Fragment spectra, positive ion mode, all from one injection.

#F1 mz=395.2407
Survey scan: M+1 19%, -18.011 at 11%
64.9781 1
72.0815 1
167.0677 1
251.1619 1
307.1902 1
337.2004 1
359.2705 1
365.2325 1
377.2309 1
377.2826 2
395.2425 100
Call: Ion formula probably C20H36NaO6+. It comes off at 5.8 min. Energy setting: 40.

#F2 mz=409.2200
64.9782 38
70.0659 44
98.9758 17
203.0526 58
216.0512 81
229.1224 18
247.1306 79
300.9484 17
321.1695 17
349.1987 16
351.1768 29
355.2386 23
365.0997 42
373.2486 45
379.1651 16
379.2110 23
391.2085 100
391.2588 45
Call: Low-mass fragments fit 70.0659 C4H8N+. Often a marker: 70.0659 (proline immonium); isomers are possible. The spectrum may be mixed. It comes off at 5.8 min. Energy setting: 40.

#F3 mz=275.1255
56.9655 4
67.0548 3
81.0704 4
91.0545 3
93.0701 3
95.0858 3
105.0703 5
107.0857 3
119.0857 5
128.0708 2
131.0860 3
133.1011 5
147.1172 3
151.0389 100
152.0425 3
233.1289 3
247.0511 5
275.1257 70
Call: Formula candidates: C14H20NaO4+ (score 0.19, explains 76%). The spectrum may be mixed. It comes off at 5.8 min. Energy setting: 40.

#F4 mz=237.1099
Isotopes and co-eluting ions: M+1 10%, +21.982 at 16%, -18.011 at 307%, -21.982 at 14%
58.0659 5
73.0473 3
81.0705 5 C6H9+
90.9770 3
91.0545 4 C7H7+
93.0701 4 C7H9+
95.0858 4 C7H11+
107.0855 4 C8H11+
121.1010 3 C9H13+
131.0853 11 C10H11+
135.0805 3 C9H11O+
205.0845 3 C10H14NaO3+
215.1638 5
215.1904 7
219.1009 8
219.1387 4
223.0613 5
237.1101 100 C11H18NaO4+ precursor
Call: Ion C11H18NaO4+, likely [M+Na]+ of C11H18O4; structure open. A better scan would help confirm this. (p = 0.81). It comes off at 5.8 min. Energy setting: 40.

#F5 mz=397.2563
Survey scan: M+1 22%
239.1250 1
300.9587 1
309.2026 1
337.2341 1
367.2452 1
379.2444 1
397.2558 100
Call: Ion formula probably C20H38NaO6+. A better scan would help confirm this. It comes off at 5.8 min. Energy setting: 40.

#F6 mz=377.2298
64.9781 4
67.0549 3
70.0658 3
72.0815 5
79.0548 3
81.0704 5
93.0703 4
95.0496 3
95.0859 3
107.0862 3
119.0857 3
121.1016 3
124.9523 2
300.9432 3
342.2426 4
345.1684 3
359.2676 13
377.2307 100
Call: Low-mass fragments fit 121.1016 C9H13+, 119.0857 C9H11+, 107.0862 C8H11+, 95.0859 C7H11+, 95.0496 C6H7O+, 93.0703 C7H9+, 81.0704 C6H9+, 79.0548 C6H7+, 72.0815 C4H10N+, 70.0658 C4H8N+, 67.0549 C5H7+. Often a marker: 70.0658 (proline immonium); isomers are possible. The spectrum may be mixed. It comes off at 5.8 min. Energy setting: 40.

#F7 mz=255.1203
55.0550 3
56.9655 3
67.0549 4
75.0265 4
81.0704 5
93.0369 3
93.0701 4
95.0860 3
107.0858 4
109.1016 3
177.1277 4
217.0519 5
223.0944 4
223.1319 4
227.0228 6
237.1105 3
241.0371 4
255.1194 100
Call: Losses from the precursor: H2O to 237.1105, CH4O to 223.0944. Low-mass fragments fit 109.1016 C8H13+, 95.0860 C7H11+, 93.0701 C7H9+, 81.0704 C6H9+, 67.0549 C5H7+, 55.0550 C4H7+. The spectrum may be mixed. It comes off at 5.8 min. Energy setting: 40.

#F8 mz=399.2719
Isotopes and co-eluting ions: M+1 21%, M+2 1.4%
237.1095 1
300.9738 1
311.2192 2 C16H32NaO4+
339.2509 1 C18H36NaO4+
399.2711 100 C20H40NaO6+ precursor
Call: Ion formula probably C20H40NaO6+. (p = 0.83). It comes off at 5.8 min. Energy setting: 40.

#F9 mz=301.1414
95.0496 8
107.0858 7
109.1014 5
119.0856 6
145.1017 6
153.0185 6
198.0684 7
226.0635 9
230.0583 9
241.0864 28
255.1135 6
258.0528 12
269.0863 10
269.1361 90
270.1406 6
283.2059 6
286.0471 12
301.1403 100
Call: Ion formula probably C16H22NaO4+. A better scan would help confirm this. The spectrum may be mixed. It comes off at 5.8 min. Energy setting: 40.

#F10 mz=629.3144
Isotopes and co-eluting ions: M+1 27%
69.9213 3
156.0505 2
167.0711 2 C9H11O3+
214.8347 27
245.0644 4 C8H14NaO7+
266.2881 2
289.0533 10 C9H14NaO9+
300.9738 8
363.2518 20 C20H36NaO4+
381.2621 12 C20H38NaO5+
392.3087 2
409.1138 4
424.2057 3
543.3161 4 C26H48NaO10+
585.3270 18 C28H50NaO11+
586.3222 3
611.3057 8 C29H48NaO12+
629.3150 100 C29H50NaO13+ precursor
Call: Ion formula probably C29H50NaO13+. (p = 0.73). It comes off at 5.8 min. Energy setting: 40.

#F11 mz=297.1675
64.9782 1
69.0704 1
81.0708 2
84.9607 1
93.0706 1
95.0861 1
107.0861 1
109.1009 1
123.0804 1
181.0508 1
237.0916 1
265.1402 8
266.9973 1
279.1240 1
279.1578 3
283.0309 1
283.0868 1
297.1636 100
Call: Losses from the precursor: H2O to 279.1578. Low-mass fragments fit 109.1009 C8H13+, 107.0861 C8H11+, 95.0861 C7H11+, 93.0706 C7H9+, 81.0708 C6H9+, 69.0704 C5H9+. Formula candidates: C12H29N2O2S2+ (score 0.29, explains 55%). The spectrum may be mixed. It comes off at 5.8 min. Energy setting: 40.

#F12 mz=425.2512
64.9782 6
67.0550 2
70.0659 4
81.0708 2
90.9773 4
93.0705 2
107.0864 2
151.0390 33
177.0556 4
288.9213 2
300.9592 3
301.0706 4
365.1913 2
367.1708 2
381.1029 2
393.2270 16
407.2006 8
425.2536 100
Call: Losses from the precursor: CH4O to 393.2270. Low-mass fragments fit 107.0864 C8H11+, 93.0705 C7H9+, 81.0708 C6H9+, 70.0659 C4H8N+, 67.0550 C5H7+. The spectrum may be mixed. It comes off at 5.8 min. Energy setting: 40.

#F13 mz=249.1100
79.0545 3 C6H7+
81.0702 3 C6H9+
91.0544 3 C7H7+
93.0701 4 C7H9+
95.0858 4 C7H11+
105.0703 4 C8H9+
119.0856 3 C9H11+
129.0699 5 C10H9+
131.0855 6 C10H11+
133.1009 3 C10H13+
145.0644 3 C10H9O+
157.0654 3 C11H9O+
159.0806 9 C11H11O+
187.0758 6
204.0789 3
231.1012 4
231.1381 3
249.1113 100 C12H18NaO4+ precursor
Call: Ion C12H18NaO4+, likely [M+Na]+ of C12H18O4; structure open. Another ion of the same compound would help confirm this. (p = 0.77) The spectrum may be mixed. It comes off at 5.8 min. Energy setting: 40.

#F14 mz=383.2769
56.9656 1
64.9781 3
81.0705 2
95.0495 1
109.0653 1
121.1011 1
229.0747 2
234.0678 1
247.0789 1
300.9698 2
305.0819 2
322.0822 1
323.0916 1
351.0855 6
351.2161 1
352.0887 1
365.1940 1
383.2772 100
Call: Low-mass fragments fit 121.1011 C9H13+, 109.0653 C7H9O+, 95.0495 C6H7O+, 81.0705 C6H9+. The spectrum may be mixed. It comes off at 5.8 min. Energy setting: 40.

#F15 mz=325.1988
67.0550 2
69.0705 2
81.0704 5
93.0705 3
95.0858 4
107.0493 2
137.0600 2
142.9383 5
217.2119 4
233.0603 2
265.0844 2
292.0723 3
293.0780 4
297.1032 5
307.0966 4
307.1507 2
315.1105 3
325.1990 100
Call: Low-mass fragments fit 107.0493 C7H7O+, 95.0858 C7H11+, 93.0705 C7H9+, 81.0704 C6H9+, 69.0705 C5H9+, 67.0550 C5H7+. The spectrum may be mixed. It comes off at 5.8 min. Energy setting: 40.

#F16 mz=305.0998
69.0705 31 C5H9+
81.0704 61 C6H9+
93.0704 49 C7H9+
95.0496 100 C6H7O+
95.0861 41 C7H11+
105.0701 27 C8H9+
107.0860 34 C8H11+
109.0652 51 C7H9O+
109.1017 40 C8H13+
121.1015 33 C9H13+
123.1171 29 C9H15+
127.0386 21 C6H7O3+
133.1012 25 C10H13+
135.1166 22 C10H15+
273.0738 54 C13H14NaO5+
287.2371 33
288.2331 25
305.0961 87
Call: Ion formula probably C14H18NaO6+. Possibly formed in the source. (p = 0.80) The spectrum may be mixed. It comes off at 5.8 min. Energy setting: 40.

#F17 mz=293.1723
67.0548 3 C5H7+
69.0704 3 C5H9+
81.0703 4 C6H9+
84.9603 6
91.0545 3 C7H7+
93.0701 3 C7H9+
95.0858 4 C7H11+
105.0700 2 C8H9+
107.0856 4 C8H11+
109.1011 2 C8H13+
121.1009 2 C9H13+
147.0439 4
216.9029 7
261.1093 2
275.1248 4
275.1999 4
279.0905 3
293.1720 100 C15H26NaO4+ precursor
Call: Ion C15H26NaO4+, likely [M+Na]+ of C15H26O4; structure open. A better scan would help confirm this. (p = 0.70) The spectrum may be mixed. It comes off at 5.8 min. Energy setting: 40.

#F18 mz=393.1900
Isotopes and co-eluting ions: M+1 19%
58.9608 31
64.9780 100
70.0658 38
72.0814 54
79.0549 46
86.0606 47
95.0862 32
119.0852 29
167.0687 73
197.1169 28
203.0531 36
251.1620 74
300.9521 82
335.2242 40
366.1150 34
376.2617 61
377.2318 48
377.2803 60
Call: Low-mass fragments fit 119.0852 C9H11+, 95.0862 C7H11+, 86.0606 C4H8NO+, 79.0549 C6H7+, 72.0814 C4H10N+, 70.0658 C4H8N+. Often a marker: 70.0658 (proline immonium); isomers are possible. It comes off at 5.8 min. Energy setting: 40.

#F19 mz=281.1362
55.0549 2 C4H7+
67.0547 3 C5H7+
69.0704 4 C5H9+
81.0702 4 C6H9+
93.0703 3 C7H9+
95.0859 4 C7H11+
98.9756 4
109.1013 3 C8H13+
129.0701 2 C10H9+
133.1011 3 C10H13+
214.7580 9
249.1104 5 C12H18NaO4+
249.1443 5
251.1276 2
263.0919 8
263.1282 4
263.1646 3
281.1360 100 C13H22NaO5+ precursor
Call: Ion formula probably C13H22NaO5+. This spectrum alone may not be enough to confirm it. (p = 0.58) The spectrum may be mixed. It comes off at 5.8 min. Energy setting: 40.

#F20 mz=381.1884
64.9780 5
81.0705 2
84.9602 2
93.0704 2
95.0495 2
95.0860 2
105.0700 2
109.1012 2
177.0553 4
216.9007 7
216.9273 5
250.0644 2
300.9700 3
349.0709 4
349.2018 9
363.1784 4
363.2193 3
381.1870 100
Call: Losses from the precursor: H2O to 363.1784. Low-mass fragments fit 109.1012 C8H13+, 105.0700 C8H9+, 95.0860 C7H11+, 95.0495 C6H7O+, 93.0704 C7H9+, 81.0705 C6H9+. The spectrum may be mixed. It comes off at 5.8 min. Energy setting: 40.

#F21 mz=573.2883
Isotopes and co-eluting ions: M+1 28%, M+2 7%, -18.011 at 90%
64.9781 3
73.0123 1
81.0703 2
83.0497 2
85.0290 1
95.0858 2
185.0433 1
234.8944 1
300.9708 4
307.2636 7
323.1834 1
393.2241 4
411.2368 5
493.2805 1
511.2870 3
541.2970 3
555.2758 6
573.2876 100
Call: Ion C26H46NaO12+, likely [M+Na]+ of C26H46O12; structure open. It comes off at 5.8 min. Energy setting: 40.

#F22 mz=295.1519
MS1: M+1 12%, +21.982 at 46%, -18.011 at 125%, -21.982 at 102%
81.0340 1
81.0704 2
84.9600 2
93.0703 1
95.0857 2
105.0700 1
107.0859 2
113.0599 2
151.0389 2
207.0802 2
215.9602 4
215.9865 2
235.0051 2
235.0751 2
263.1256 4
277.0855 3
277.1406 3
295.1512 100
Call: Composition C14H24NaO5+; not identified further. Another ion of the same compound would help confirm this. It comes off at 5.8 min. Energy setting: 40.

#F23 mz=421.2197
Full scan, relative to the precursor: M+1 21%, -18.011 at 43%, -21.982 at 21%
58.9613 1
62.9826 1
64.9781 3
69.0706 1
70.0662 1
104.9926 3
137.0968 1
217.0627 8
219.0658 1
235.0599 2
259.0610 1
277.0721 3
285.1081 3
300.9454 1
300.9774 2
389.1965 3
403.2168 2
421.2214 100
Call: Low-mass fragments fit 137.0968 C9H13O+, 69.0706 C5H9+. It comes off at 5.8 min. Energy setting: 40.

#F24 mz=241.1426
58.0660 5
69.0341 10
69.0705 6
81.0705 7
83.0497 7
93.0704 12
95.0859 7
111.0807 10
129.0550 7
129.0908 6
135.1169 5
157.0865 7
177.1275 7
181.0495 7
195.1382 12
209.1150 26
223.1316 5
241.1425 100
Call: Losses from the precursor: CH2O2 to 195.1382. Low-mass fragments fit 157.0865 C8H13O3+, 135.1169 C10H15+, 129.0550 C6H9O3+, 111.0807 C7H11O+, 95.0859 C7H11+, 93.0704 C7H9+, 83.0497 C5H7O+, 81.0705 C6H9+, 69.0705 C5H9+, 69.0341 C4H5O+, 58.0660 C3H8N+. The spectrum may be mixed. It comes off at 5.8 min. Energy setting: 40.

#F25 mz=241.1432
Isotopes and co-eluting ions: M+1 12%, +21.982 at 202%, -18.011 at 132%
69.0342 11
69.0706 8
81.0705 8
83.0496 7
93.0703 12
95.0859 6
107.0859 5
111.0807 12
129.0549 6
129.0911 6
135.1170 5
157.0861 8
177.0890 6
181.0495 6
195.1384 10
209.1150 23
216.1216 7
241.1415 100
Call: Losses from the precursor: CH2O2 to 195.1384, C6H10O4 to 95.0859. Low-mass fragments fit 135.1170 C10H15+, 129.0911 C7H13O2+, 129.0549 C6H9O3+, 111.0807 C7H11O+, 107.0859 C8H11+, 95.0859 C7H11+, 93.0703 C7H9+, 83.0496 C5H7O+, 81.0705 C6H9+, 69.0706 C5H9+, 69.0342 C4H5O+. It comes off at 5.8 min. Energy setting: 40.

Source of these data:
Organism: Triticum aestivum
Instrument: Thermo Q Exactive HF-X Orbitrap
Material: grain
Strain: Zhengmai 7698
Method: positive polarity, C18
Extract: 80% methanol
Sample: cultivar: ZM7698; chromatography: Reversed phase; Thermo Hypersil GOLD C18 (100 x 2.1mm, 1.9um)
Title: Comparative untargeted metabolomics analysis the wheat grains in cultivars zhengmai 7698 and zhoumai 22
